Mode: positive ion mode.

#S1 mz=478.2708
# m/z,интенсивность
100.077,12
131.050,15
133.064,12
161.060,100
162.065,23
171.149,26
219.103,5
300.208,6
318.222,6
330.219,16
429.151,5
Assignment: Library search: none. Formula candidates: C28H36N3O4+ 0.40. Observed at 5.5 min.

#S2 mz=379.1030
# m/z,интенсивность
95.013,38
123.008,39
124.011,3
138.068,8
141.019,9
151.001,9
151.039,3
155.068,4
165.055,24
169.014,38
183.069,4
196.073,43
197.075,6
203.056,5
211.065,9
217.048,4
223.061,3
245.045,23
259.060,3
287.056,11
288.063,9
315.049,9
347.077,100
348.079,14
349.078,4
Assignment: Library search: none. Formula: undetermined. Neutral losses: CH4O to 347.077. Small ions: 141.019 C6H5O4+, 95.013 C5H3O2+. Observed at 5.6 min.

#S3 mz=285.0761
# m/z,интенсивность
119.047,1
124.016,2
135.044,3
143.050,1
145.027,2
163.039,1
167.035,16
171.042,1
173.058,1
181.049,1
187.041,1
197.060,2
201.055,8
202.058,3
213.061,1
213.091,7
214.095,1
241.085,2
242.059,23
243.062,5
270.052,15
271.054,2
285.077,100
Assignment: Fragment formulas: 201.055 C12H9O3+, 167.035 C8H7O4+. [M+H]+ of C16H12O5; a weak lead is Genkwanin, COc1cc(O)c2c(=O)cc(-c3ccc(O)cc3)oc2c1 or something close to it. Observed at 5.8 min.
Possible structures for C16H12O5 [M+H]+ (probability): Genkwanin, COc1cc(O)c2c(=O)cc(-c3ccc(O)cc3)oc2c1, p=0.25; Prunetin, COc1cc(O)c2c(=O)c(-c3ccc(O)cc3)coc2c1, p=0.04; something else, p=0.71

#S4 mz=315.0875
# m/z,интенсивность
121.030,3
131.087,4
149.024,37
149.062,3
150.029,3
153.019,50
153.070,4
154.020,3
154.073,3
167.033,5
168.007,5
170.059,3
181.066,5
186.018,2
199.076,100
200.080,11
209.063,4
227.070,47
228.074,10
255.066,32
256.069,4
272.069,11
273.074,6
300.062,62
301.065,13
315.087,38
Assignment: Likely CC(=O)OC1C(=O)c2c(O)cc(O)cc2OC1c1ccccc1 (C17H14O6, [M+H]+). Observed at 5.9 min.
Possible structures for C17H14O6 [M+H]+ (probability): CC(=O)OC1C(=O)c2c(O)cc(O)cc2OC1c1ccccc1, p=0.82; something else, p=0.18

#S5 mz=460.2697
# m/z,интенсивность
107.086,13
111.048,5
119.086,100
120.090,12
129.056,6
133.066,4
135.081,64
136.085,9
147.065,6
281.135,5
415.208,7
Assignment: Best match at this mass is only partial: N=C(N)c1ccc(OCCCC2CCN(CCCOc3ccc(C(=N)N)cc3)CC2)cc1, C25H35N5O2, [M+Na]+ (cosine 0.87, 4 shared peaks). Formula: undetermined. Small ions: 135.081 C9H11O+, 119.086 C9H11+, 107.086 C8H11+. Observed at 6.3 min.

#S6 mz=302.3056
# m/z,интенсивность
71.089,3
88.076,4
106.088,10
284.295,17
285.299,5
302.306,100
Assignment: The ion is C18H40NO2+. Observed at 6.4 min.
Possible structures (probability): stearic acid, CCCCCCCCCCCCCCCCCC(=O)O as [M+NH4]+, p=0.30; 2,2'-(Tetradecylimino)diethanol, CCCCCCCCCCCCCCN(CCO)CCO as [M+H]+, p=0.06; something else, p=0.64

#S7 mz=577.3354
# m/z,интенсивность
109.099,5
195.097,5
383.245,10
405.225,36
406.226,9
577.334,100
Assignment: The ion is C30H50NaO9+. Observed at 7.6 min.

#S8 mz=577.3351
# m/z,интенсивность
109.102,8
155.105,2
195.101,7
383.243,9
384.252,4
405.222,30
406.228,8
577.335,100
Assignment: The ion is C30H50NaO9+. Observed at 7.6 min.

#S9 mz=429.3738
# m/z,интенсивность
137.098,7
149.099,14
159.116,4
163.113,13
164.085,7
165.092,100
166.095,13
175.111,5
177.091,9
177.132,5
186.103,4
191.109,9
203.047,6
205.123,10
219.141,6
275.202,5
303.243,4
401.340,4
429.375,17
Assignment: The ion is C29H49O2+. Likely class: Prenol lipids. This scan alone may not settle the call. Observed at 9.6 min.
Possible structures for C29H48O2 [M+H]+ (probability): C=C(C)CCCC(C)CCCC(C)CCCC1(C)CCc2c(C)c(O)c(C)c(C)c2O1, p=0.30; C=C(C)C(CCC(C)CCCC(C)C)CCC1(C)CCc2c(C)c(O)c(C)c(C)c2O1, p=0.03; something else, p=0.67

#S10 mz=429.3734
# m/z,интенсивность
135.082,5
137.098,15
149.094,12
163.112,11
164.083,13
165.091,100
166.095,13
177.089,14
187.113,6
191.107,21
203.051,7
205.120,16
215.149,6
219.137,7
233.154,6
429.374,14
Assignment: The ion is C29H49O2+. Likely class: Prenol lipids. This scan alone may not settle the call. Observed at 9.7 min.
Possible structures for C29H48O2 [M+H]+ (probability): C=C(C)CCCC(C)CCCC(C)CCCC1(C)CCc2c(C)c(O)c(C)c(C)c2O1, p=0.30; C=C(C)C(CCC(C)CCCC(C)C)CCC1(C)CCc2c(C)c(O)c(C)c(C)c2O1, p=0.03; something else, p=0.67

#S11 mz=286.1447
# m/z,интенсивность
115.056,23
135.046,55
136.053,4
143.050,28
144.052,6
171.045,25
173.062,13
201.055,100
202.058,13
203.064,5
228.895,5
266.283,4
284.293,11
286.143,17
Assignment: Best ion formula, uncertain: C17H20NO3+. This spectrum alone may not be enough to confirm it. Observed at 9.8 min.

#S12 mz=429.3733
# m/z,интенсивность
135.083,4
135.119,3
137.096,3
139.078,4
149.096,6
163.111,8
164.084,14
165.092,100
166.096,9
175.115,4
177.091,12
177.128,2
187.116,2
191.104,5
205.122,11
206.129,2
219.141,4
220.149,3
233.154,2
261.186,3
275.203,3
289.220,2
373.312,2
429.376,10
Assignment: The ion is C29H49O2+. Likely class: Prenol lipids. This scan alone may not settle the call. Observed at 10.0 min.
Possible structures for C29H48O2 [M+H]+ (probability): Cc1c(C)c2c(c(C)c1O)CCC(C)(C=CCC(C)CCCC(C)CCCC(C)C)O2, p=0.23; something else, p=0.77

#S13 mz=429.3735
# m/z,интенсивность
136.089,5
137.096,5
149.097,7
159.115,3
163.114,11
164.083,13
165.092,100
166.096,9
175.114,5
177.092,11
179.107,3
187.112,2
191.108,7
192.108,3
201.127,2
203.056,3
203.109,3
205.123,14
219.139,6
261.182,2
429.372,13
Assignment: C29H49O2+; most likely C29H48O2 as [M+H]+. No structure assigned. Likely class: Prenol lipids. Observed at 10.5 min.
Possible structures for C29H48O2 [M+H]+ (probability): C=C(C)CCCC(C)CCCC(C)CCCC1(C)CCc2c(C)c(O)c(C)c(C)c2O1, p=0.30; C=C(C)C(CCC(C)CCCC(C)C)CCC1(C)CCc2c(C)c(O)c(C)c(C)c2O1, p=0.03; something else, p=0.67

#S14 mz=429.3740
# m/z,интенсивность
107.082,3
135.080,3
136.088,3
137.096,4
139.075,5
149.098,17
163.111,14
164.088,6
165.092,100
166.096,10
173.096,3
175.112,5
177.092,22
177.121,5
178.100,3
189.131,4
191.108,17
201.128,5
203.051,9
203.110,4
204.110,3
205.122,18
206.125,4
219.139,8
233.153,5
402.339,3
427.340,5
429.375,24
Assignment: Best ion formula, uncertain: C29H49O2+. This scan alone may not settle the call. Observed at 11.1 min.

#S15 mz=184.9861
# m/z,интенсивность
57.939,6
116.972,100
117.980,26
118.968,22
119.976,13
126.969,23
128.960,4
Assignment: Likely inorganic or metal-containing ion. Observed at 11.7 min.

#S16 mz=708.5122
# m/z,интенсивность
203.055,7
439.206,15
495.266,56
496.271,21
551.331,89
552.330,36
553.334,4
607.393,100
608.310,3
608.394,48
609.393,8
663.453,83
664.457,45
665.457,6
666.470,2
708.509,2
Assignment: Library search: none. Formula candidates: C46H66N3O3+ 0.11. Observed at 11.8 min.

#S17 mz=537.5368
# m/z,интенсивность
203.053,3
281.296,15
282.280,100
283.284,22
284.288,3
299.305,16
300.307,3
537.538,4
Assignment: [M+H]+ of C34H68N2O2; a weak lead is N-[2-(hexadecanoylamino)ethyl]hexadecanamide, CCCCCCCCCCCCCCCC(=O)NCCNC(=O)CCCCCCCCCCCCCCC or something close to it. Likely class: Fatty Acyls. This scan alone may not settle the call. Observed at 12.0 min.
Possible structures for C34H68N2O2 [M+H]+ (probability): N-[2-(hexadecanoylamino)ethyl]hexadecanamide, CCCCCCCCCCCCCCCC(=O)NCCNC(=O)CCCCCCCCCCCCCCC, p=0.60; something else, p=0.40

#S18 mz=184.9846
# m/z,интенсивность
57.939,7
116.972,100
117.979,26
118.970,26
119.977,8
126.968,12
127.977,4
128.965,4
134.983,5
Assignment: Likely inorganic or metal-containing ion. Observed at 12.2 min.

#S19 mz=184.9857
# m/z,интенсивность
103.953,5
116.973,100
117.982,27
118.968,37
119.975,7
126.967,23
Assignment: Likely inorganic or metal-containing ion. Observed at 12.8 min.

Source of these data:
Source given for the study: food metagenome
MS platform: maXis
Preparation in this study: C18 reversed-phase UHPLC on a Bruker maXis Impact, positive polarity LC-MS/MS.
Material: corsican honey
Method: maXis Impact C18 RP-UHPLC positive mode
Setting: food
Title: GFOP CMI workshop test data
